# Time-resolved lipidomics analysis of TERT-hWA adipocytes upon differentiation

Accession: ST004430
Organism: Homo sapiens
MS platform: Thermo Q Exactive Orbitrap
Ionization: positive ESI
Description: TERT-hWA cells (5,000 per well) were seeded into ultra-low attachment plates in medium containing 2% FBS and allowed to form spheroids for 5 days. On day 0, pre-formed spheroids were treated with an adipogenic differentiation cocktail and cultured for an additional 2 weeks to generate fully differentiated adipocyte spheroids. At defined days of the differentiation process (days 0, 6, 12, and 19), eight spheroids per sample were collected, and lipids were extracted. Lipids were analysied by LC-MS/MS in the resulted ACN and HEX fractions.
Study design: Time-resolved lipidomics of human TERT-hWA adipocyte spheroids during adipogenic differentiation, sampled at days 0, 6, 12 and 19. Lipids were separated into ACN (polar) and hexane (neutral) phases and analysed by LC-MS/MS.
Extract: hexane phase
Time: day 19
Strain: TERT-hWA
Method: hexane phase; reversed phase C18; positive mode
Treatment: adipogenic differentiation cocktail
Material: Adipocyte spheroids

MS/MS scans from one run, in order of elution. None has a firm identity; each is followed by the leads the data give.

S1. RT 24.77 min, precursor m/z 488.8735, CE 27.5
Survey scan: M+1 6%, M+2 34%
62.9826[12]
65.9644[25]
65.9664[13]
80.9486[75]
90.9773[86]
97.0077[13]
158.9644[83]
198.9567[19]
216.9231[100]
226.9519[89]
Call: Likely inorganic or metal-containing ion. (p = 0.80)

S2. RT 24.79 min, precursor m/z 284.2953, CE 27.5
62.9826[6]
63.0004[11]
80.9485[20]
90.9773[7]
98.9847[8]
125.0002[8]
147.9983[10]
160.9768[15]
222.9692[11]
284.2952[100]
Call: Tentative composition C18H38NO+. May be an in-source fragment. The spectrum may be mixed.

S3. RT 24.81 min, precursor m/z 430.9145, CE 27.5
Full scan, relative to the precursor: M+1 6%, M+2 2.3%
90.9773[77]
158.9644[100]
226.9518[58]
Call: Reads as salt cluster ion (C6H6O12Na7+). (p = 0.84)

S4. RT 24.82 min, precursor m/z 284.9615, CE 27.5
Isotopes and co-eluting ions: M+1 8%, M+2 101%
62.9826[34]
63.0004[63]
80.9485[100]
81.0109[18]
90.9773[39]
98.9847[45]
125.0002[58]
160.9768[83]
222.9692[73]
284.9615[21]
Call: Best structure, with high confidence: Tris(2-chloroethyl) phosphate, O=P(OCCCl)(OCCCl)OCCCl (C6H12Cl3O4P, [M+H]+). Likely class: Organic phosphoric acids and derivatives. (p = 0.99).
Ranked candidates for C6H12Cl3O4P [M+H]+: Tris(2-chloroethyl) phosphate, O=P(OCCCl)(OCCCl)OCCCl (0.99) | not listed (0.01)

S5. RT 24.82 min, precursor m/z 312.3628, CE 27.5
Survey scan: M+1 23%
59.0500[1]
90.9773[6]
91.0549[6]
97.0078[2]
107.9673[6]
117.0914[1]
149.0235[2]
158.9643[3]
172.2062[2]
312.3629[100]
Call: Tentative composition C21H46N+. This spectrum alone may not be enough to confirm it.

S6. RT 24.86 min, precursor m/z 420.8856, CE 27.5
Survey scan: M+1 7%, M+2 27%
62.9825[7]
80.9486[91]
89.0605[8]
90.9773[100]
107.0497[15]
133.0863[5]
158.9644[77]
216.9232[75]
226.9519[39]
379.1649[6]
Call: Likely inorganic or metal-containing ion. (p = 0.80)

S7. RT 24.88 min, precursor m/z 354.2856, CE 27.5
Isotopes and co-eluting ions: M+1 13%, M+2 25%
59.0500[17] C3H7O+
80.9485[6]
82.9456[20]
87.0447[12] C4H7O2+
88.1127[12]
90.9773[24]
103.0759[100] C5H11O2+
119.0708[6] C5H11O3+
158.9644[9]
163.1334[6] C8H19O3+
Call: [M+NH4]+ of C17H36O6; best candidate, uncertain: CCCCOCCOCCOCOCCOCCOCCCC. (p = 0.61).
Ranked candidates for C17H36O6 [M+NH4]+: CCCCOCCOCCOCOCCOCCOCCCC (0.61) | not listed (0.39)

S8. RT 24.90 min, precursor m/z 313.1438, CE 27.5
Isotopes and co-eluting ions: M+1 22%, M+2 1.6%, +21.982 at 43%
57.0708[4]
59.0500[4] C3H7O+
91.0549[100] C7H7+
149.0237[33] C8H5O3+
159.0209[15]
191.0707[4] C11H11O3+
209.0812[7] C11H13O4+
215.0835[12]
219.0785[2]
275.1411[5]
Call: Likely Benzyl butyl phthalate, CCCCOC(=O)c1ccccc1C(=O)OCc1ccccc1 or a close isomer (C19H20O4, [M+H]+). Likely class: Benzene and substituted derivatives. (p = 0.83).
Ranked candidates for C19H20O4 [M+H]+: Benzyl butyl phthalate, CCCCOC(=O)c1ccccc1C(=O)OCc1ccccc1 (0.83) | not listed (0.17)

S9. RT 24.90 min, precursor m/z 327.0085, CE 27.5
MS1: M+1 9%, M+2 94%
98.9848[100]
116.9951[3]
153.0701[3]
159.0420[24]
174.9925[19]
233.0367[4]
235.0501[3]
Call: Tentative composition C9H19Cl3O4P+.

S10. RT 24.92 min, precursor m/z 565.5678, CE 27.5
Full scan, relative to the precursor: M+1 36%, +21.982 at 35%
97.0086[8]
105.0705[8] C8H9+
216.9234[4]
218.9205[4]
281.2955[24] C18H37N2+
282.2797[100] C18H36NO+
299.3063[39] C18H39N2O+
309.3272[26] C20H41N2+
310.3108[94] C20H40NO+
327.3379[27] C20H43N2O+
Call: Likely N-[2-(hexadecanoylamino)ethyl]octadecanamide, CCCCCCCCCCCCCCCCCC(=O)NCCNC(=O)CCCCCCCCCCCCCCC or a close isomer (C36H72N2O2, [M+H]+). (p = 0.72).
Ranked candidates for C36H72N2O2 [M+H]+: N-[2-(hexadecanoylamino)ethyl]octadecanamide, CCCCCCCCCCCCCCCCCC(=O)NCCNC(=O)CCCCCCCCCCCCCCC (0.72) | not listed (0.28)

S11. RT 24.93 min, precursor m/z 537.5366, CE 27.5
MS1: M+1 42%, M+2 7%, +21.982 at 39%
66.0757[11]
97.0086[2]
167.0557[5]
281.2957[34] C18H37N2+
282.2796[100] C18H36NO+
299.0621[11]
299.3062[29] C18H39N2O+
300.0632[7]
Call: Tentative composition C34H69N2O2+. This spectrum alone may not be enough to confirm it. (p = 0.75).
Ranked candidates for C34H68N2O2 [M+H]+: N-[2-(hexadecanoylamino)ethyl]hexadecanamide, CCCCCCCCCCCCCCCC(=O)NCCNC(=O)CCCCCCCCCCCCCCC (0.48) | not listed (0.52)

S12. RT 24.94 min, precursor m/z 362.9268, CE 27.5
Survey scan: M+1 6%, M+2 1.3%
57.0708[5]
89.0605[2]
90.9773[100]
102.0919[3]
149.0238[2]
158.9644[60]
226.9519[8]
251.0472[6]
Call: Reads as salt cluster ion (C5H5O10Na6+). (p = 0.94)

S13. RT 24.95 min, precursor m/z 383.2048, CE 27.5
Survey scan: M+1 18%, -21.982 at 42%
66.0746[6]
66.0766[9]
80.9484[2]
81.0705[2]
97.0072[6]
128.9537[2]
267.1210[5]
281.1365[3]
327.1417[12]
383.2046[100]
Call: Tentatively Tributyl citrate, CCCCOC(=O)CC(O)(CC(=O)OCCCC)C(=O)OCCCC or a related isomer (C18H32O7, [M+Na]+).

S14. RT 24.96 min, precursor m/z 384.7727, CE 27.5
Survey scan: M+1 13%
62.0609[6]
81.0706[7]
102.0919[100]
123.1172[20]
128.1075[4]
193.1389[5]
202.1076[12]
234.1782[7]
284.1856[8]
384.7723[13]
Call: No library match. Formula: undetermined. Small ions: 123.1172 C9H15+, 102.0919 C5H12NO+, 81.0706 C6H9+.

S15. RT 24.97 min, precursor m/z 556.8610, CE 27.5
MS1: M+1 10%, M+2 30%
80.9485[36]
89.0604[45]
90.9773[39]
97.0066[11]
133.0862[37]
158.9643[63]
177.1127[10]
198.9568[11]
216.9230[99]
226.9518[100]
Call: Likely inorganic or metal-containing ion. (p = 0.80)
